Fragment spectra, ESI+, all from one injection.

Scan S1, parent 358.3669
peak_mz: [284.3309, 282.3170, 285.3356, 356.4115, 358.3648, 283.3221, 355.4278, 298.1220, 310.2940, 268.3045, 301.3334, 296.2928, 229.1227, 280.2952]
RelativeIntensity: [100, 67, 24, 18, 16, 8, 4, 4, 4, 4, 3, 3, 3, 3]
Composition C22H48NO2+; not identified further. A better scan would help confirm this. Estimated probability 0.94. Retention time: 9.1 min.
Peak formulas, by exact mass: 284.3309 C19H42N+ | 282.3170 C19H40N+

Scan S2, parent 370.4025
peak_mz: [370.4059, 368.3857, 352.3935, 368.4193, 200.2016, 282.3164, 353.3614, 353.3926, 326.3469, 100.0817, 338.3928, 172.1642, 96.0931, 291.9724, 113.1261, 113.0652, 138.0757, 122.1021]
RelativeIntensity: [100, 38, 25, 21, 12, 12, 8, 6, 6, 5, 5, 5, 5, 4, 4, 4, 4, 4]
Tentative composition C24H52NO+. A better scan would help confirm this. Retention time: 8.9 min.

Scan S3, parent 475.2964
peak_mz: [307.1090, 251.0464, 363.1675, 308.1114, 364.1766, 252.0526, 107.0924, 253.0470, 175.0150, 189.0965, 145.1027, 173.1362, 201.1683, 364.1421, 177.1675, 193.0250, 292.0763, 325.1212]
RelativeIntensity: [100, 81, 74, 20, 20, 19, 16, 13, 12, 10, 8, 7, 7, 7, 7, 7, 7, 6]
Composition C28H44O4P+; not identified further. A better scan would help confirm this. Retention time: 9.0 min.

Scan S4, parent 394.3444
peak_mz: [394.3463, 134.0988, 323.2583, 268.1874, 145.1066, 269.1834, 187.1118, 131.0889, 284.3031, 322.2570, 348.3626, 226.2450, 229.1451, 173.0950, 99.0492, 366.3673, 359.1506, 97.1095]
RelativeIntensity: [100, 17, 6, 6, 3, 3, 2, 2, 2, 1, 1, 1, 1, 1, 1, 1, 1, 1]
Tentative composition C28H44N+. Retention time: 9.0 min.

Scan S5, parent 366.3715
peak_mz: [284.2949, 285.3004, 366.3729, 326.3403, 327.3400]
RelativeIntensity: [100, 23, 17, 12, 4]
[M+H]+ of C24H47NO; probably N-cyclohexyloctadecanamide, CCCCCCCCCCCCCCCCCC(=O)NC1CCCCC1 or a near isomer. A better scan would help confirm this. Estimated probability 0.73. Retention time: 8.8 min.
Candidates for C24H47NO [M+H]+, with the chance of each: N-cyclohexyloctadecanamide, CCCCCCCCCCCCCCCCCC(=O)NC1CCCCC1: 0.73 | something else: 0.27
Peak formulas, by exact mass: 366.3729 precursor | 284.2949 C18H38NO+

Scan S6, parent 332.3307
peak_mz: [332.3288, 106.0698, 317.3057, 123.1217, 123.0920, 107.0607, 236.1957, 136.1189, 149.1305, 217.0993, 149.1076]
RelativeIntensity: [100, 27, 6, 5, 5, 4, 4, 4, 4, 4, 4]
Low-mass fragments fit 123.0920 C7H11N2+, 107.0607 C6H7N2+. No confident formula. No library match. Retention time: 9.3 min.

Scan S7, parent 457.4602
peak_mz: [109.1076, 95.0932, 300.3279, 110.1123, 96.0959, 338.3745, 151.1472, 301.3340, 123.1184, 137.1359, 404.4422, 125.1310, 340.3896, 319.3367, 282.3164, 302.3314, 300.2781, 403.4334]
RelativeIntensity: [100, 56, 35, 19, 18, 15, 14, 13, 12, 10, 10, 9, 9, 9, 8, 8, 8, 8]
Low-mass fragments fit 123.1184 C9H15+. No confident formula. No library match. Retention time: 9.3 min.

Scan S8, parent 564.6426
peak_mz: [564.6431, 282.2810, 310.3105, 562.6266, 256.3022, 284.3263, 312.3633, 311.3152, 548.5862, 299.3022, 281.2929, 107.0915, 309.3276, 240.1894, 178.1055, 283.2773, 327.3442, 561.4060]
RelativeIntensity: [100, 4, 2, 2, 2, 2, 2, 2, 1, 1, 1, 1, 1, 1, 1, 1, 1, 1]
Tentative composition C39H82N+. A better scan would help confirm this. Retention time: 9.2 min.

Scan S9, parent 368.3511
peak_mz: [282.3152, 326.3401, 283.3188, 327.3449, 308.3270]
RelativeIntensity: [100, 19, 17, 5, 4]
Composition C23H46NO2+; not identified further. A better scan would help confirm this. Estimated probability 0.92. Retention time: 9.1 min.
Peak formulas, by exact mass: 282.3152 C19H40N+

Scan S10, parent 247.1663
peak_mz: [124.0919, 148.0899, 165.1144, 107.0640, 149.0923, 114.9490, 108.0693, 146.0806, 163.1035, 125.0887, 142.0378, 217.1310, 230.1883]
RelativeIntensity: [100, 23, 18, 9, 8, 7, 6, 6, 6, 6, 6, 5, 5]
Composition C12H19N6+; not identified further. A better scan would help confirm this. Much of the strong signal is not assigned to this ion. Retention time: 8.7 min.

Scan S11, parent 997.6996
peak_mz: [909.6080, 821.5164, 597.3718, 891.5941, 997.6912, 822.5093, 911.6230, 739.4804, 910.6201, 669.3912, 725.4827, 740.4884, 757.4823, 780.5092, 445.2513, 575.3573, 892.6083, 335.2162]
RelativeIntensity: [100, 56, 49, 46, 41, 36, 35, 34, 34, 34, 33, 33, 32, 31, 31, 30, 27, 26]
Tentative composition C61H99NaO7P+. This ion alone may not settle the call. Retention time: 9.1 min.

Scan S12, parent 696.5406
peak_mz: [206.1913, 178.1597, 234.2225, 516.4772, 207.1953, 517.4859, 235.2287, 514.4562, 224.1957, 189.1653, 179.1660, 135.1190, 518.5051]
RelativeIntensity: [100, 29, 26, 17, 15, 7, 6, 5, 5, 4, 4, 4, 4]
Tentatively the lipid HexCer 34:3;O2 (C40H73NO8, [M+H]+). Estimated probability 0.58. Retention time: 8.7 min.
Peak formulas, by exact mass: 517.4859 C31H65O5+ | 234.2225 C16H28N+ | 206.1913 C14H24N+ | 189.1653 C14H21+ | 178.1597 C12H20N+

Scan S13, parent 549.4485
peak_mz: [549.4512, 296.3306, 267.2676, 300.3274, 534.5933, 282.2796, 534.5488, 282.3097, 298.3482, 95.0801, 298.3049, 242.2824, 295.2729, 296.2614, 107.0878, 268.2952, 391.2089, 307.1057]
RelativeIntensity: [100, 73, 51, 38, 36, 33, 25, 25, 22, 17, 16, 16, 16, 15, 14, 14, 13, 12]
Tentative composition C32H62NaO5+. This ion alone may not settle the call. Much of the strong signal is not assigned to this ion. Retention time: 8.7 min.

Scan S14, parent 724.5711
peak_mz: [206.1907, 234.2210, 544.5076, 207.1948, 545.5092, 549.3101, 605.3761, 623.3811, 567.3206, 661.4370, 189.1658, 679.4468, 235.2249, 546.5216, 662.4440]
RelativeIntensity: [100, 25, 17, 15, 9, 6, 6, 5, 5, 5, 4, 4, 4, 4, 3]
Tentatively the lipid HexCer 36:3;O2 (C42H77NO8, [M+H]+). Estimated probability 0.65. Retention time: 9.2 min.
Peak formulas, by exact mass: 545.5092 C40H65+ | 206.1907 C14H24N+ | 189.1658 C14H21+

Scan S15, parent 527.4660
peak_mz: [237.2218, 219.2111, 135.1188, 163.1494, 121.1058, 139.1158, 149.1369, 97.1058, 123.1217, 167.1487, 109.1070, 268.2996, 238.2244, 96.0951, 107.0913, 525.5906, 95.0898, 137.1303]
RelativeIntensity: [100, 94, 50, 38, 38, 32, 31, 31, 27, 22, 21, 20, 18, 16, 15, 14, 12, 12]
Composition C32H63O5+; not identified further. A better scan would help confirm this. Much of the strong signal is not assigned to this ion. Retention time: 8.7 min.

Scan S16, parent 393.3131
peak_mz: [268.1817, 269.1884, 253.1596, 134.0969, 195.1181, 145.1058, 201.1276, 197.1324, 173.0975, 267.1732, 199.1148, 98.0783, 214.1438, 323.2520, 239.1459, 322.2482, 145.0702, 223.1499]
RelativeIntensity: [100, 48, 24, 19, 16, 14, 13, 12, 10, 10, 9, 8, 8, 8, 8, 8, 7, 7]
Tentative composition C28H41O+. A better scan would help confirm this. Estimated probability 0.82. Retention time: 9.0 min.
Candidates, with the chance of each: Ergosterol peroxide, CC(C)C(C)C=CC(C)C1CCC2C1(C)CCC1C23C=CC2(CC(O)CCC12C)OO3 as [M+H-2H2O]+: 0.19 | Ergosta-4,6,8(14),22-tetraen-3-one, CC(C)C(C)C=CC(C)C1CCC2=C3C=CC4=CC(=O)CCC4(C)C3CCC21C as [M+H]+: 0.13 | C=C1C(=CC=C2CCCC3(C)C2CCC3C(C)C=CC=CC=O)CC(C)CC1C as [M+H]+: 0.08 | CC(C)C(C)C=CC(C)C1CCC2C3C=CC4=CC(=O)CCC4(C)C3=CCC12C as [M+H]+: 0.04 | something else: 0.56
Peak formulas, by exact mass: 268.1817 C19H24O+• | 253.1596 C18H21O+ | 239.1459 C17H19O+ | 223.1499 C17H19+ | 201.1276 C14H17O+ | 197.1324 C15H17+ | 195.1181 C15H15+ | 173.0975 C12H13O+

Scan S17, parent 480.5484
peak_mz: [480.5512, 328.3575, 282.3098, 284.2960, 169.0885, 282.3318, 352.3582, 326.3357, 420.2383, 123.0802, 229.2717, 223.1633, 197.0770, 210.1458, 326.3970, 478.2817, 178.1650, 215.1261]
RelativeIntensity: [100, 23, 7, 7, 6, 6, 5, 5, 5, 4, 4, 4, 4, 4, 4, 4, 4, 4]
Tentative composition C33H70N+. A better scan would help confirm this. Retention time: 9.5 min.

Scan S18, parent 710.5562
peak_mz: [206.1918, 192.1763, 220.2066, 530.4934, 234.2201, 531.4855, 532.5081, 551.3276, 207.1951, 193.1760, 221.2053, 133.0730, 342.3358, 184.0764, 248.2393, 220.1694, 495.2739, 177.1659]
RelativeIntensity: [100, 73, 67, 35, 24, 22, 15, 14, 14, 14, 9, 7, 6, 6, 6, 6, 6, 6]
Tentatively the lipid HexCer 35:3;O2 (C41H75NO8, [M+H]+). Estimated probability 0.64. Retention time: 9.0 min.
Peak formulas, by exact mass: 532.5081 C35H66NO2+ | 248.2393 C17H30N+ | 220.2066 C15H26N+ | 220.1694 C14H22NO+ | 206.1918 C14H24N+ | 192.1763 C13H22N+ | 184.0764 C12H10NO+ | 177.1659 C13H21+

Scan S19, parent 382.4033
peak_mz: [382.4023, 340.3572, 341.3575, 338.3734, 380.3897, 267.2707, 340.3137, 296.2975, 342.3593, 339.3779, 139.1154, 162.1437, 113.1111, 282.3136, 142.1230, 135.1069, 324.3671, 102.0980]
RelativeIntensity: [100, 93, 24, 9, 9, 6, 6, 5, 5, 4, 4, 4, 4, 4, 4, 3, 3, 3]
Mass differences fit C3H6 to 340.3572. Formula candidates: C25H52NO+, score 0.54. Top candidate: [M+H]+ of C25H51NO. Under C25H52NO+: peaks explained: 340.3572 C22H46NO+, 296.2975 C19H38NO+, 267.2707 C18H35O+. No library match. Retention time: 9.3 min.

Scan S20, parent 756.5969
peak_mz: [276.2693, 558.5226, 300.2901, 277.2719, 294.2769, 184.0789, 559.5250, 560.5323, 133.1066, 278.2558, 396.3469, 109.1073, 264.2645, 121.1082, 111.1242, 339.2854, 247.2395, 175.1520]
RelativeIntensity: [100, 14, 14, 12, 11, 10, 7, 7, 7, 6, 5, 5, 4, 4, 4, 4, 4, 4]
Tentative composition C43H82NO9+. This ion alone may not settle the call. Estimated probability 0.68. Retention time: 9.3 min.
Peak formulas, by exact mass: 559.5250 C41H67+ | 396.3469 C24H46NO3+ | 300.2901 C18H38NO2+ | 276.2693 C19H34N+

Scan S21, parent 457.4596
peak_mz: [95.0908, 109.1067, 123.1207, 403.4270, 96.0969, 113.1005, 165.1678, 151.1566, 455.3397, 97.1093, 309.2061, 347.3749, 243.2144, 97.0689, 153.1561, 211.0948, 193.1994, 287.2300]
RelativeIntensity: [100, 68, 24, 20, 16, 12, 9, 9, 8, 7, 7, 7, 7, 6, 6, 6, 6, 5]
Tentative composition C29H61O3+. This ion alone may not settle the call. Much of the strong signal is not assigned to this ion. Retention time: 9.0 min.

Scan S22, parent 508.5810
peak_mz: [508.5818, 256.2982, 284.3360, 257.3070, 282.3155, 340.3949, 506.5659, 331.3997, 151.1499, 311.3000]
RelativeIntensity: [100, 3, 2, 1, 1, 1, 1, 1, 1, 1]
Tentative composition C35H74N+. Retention time: 8.6 min.

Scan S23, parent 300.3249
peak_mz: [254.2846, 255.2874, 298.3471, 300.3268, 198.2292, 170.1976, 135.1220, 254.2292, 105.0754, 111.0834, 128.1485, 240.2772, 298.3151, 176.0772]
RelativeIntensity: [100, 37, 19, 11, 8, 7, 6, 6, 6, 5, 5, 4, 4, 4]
C19H42NO+; most likely C19H41NO as [M+H]+. No structure assigned. A better scan would help confirm this. Estimated probability 0.72. Retention time: 9.4 min.
Peak formulas, by exact mass: 300.3268 precursor | 254.2846 C17H36N+

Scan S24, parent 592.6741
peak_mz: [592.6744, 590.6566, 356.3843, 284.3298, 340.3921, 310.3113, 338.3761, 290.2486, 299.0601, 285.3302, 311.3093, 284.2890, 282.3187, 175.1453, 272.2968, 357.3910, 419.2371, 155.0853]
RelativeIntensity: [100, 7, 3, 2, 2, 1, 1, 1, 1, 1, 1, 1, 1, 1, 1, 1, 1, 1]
Composition C41H86N+; not identified further. A better scan would help confirm this. Retention time: 9.2 min.

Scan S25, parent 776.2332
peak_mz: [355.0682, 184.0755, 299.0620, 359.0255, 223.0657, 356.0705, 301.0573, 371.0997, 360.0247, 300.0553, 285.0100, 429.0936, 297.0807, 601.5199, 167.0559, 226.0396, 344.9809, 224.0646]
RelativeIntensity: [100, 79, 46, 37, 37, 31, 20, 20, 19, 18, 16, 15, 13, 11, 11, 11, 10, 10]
Reads as siloxane background ion. Estimated probability 0.95. Retention time: 9.0 min.

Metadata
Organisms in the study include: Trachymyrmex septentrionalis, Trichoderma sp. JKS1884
Mass spectrometer: maXis
Run details: time: day 0; material: ants; treatment: Trichoderma sp. JKS1884; extract: dichloromethane:methanol 2:1
Dataset: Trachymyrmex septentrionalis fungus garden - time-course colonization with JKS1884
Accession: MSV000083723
